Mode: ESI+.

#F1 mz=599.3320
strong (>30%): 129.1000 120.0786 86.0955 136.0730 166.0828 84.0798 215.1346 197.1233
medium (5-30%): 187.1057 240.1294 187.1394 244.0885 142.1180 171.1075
Formula: undetermined. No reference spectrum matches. It comes off at 3.6 min.

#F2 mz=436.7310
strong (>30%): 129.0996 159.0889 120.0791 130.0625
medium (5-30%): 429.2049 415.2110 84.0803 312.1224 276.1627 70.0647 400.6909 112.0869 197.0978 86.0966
Small ions: 112.0869 C5H10N3+, 86.0966 C5H12N+, 84.0803 C5H10N+, 70.0647 C4H8N+. Formula: undetermined. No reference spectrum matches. It comes off at 3.7 min.

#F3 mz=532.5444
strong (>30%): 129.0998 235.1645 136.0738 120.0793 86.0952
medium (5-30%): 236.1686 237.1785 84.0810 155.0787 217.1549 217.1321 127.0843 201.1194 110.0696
Small ions: 84.0810 C5H10N+. Formula: undetermined. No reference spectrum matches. It comes off at 3.7 min.

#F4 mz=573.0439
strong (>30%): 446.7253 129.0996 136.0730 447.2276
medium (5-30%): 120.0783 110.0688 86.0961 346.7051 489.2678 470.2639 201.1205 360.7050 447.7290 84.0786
Small ions: 86.0961 C5H12N+. Formula: undetermined. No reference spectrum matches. It comes off at 3.6 min.

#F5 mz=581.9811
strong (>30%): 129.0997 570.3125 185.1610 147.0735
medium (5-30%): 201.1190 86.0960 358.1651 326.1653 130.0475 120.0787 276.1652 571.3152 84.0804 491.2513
Small ions: 86.0960 C5H12N+, 84.0804 C5H10N+. Formula: undetermined. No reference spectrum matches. It comes off at 3.5 min.

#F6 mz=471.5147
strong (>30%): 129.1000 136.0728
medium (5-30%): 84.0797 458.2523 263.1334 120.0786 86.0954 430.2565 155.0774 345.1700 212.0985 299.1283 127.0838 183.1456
Formula: undetermined. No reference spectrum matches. It comes off at 3.5 min.

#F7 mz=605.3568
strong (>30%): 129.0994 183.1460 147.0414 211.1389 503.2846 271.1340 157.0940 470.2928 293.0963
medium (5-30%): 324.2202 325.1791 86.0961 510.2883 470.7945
Small ions: 86.0961 C5H12N+. Formula: undetermined. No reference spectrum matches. It comes off at 3.6 min.

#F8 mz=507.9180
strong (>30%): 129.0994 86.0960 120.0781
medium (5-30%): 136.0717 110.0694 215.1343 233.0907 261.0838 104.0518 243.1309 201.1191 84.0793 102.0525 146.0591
Small ions: 86.0960 C5H12N+. Formula: undetermined. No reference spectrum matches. It comes off at 3.6 min.

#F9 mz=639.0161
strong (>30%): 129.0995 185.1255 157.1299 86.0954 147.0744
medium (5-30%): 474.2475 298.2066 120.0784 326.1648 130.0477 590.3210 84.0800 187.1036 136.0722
Small ions: 84.0800 C5H10N+. Formula: undetermined. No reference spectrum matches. It comes off at 3.7 min.

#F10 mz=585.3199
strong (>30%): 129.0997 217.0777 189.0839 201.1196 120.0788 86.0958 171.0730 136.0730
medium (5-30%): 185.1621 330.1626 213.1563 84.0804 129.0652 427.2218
Small ions: 129.0652 C5H9N2O2+, 86.0958 C5H12N+, 84.0804 C5H10N+. Formula: undetermined. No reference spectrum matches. It comes off at 3.7 min.

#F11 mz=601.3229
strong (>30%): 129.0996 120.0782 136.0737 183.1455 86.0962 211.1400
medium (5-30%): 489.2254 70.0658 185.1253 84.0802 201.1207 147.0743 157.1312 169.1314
Small ions: 86.0962 C5H12N+, 84.0802 C5H10N+, 70.0658 C4H8N+. Formula: undetermined. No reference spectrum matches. It comes off at 3.5 min.

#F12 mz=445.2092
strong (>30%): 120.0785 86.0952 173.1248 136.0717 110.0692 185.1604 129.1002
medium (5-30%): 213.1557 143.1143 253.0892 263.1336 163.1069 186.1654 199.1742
Small ions: 163.1069 C6H15N2O3+. Formula: undetermined. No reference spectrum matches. It comes off at 3.6 min.

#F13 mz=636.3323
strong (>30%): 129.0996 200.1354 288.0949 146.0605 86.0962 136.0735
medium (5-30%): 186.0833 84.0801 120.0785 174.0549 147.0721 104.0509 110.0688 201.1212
Small ions: 86.0962 C5H12N+, 84.0801 C5H10N+. Formula: undetermined. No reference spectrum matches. It comes off at 3.5 min.

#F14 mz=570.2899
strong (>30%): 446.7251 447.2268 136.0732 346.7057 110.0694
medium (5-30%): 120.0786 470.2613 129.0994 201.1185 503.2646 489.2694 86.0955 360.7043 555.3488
Formula: undetermined. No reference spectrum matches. It comes off at 3.6 min.

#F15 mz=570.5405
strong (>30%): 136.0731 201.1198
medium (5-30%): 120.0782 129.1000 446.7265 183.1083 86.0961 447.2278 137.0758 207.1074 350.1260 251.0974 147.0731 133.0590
Small ions: 86.0961 C5H12N+. Formula: undetermined. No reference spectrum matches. It comes off at 3.5 min.

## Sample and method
Sample origin: Solanum tuberosum
Mass spectrometer: maXis
Preparation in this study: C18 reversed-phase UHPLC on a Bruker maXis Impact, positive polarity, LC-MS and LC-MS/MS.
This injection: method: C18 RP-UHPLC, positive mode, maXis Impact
Dataset: Food potato 2018
